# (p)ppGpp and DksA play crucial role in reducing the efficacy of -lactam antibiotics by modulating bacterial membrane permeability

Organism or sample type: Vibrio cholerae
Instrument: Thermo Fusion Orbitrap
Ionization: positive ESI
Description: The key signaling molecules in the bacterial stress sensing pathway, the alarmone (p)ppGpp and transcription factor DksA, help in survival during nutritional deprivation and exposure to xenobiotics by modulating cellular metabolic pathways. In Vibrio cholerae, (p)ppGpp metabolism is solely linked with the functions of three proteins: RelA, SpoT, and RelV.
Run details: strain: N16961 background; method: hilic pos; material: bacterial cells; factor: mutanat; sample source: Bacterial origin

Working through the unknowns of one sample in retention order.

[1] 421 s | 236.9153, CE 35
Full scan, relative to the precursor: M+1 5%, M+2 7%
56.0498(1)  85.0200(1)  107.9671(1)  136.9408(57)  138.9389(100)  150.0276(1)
Best ion formula, uncertain: C3H4NaO5P2S+. A better scan would help confirm this. Estimated probability 0.87.

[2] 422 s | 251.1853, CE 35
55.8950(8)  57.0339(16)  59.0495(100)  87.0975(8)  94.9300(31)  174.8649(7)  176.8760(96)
Composition C12H27O5+; not identified further. This ion alone may not settle the call. The spectrum may be mixed.

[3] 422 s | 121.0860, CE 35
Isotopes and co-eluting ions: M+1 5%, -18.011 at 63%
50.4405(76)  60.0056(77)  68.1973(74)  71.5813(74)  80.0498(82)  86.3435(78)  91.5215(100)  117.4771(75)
Composition C5H13O3+; not identified further. A better scan would help confirm this. Some main peaks are unassigned, so the spectrum may be mixed.

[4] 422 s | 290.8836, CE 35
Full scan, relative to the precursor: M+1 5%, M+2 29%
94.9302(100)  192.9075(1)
Reads as inorganic or metal-containing ion. A better scan would help confirm this. Estimated probability 0.78.

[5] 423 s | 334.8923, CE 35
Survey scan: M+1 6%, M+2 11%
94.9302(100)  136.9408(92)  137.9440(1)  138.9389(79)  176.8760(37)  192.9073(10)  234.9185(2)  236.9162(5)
Reads as inorganic or metal-containing ion. Estimated probability 0.80.

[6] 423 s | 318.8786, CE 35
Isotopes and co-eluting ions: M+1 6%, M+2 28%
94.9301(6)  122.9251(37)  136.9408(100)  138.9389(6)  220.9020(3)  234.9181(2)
Reads as inorganic or metal-containing ion. Estimated probability 0.80.

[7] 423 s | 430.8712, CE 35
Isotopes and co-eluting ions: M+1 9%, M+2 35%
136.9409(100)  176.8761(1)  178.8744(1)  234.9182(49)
Reads as inorganic or metal-containing ion. A better scan would help confirm this. Estimated probability 0.78.

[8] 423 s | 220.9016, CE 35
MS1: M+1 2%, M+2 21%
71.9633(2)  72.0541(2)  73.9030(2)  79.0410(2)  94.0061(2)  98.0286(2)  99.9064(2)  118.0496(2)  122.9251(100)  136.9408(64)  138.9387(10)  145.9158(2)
Reads as salt cluster ion (CH4O6PK2+). Estimated probability 0.95.
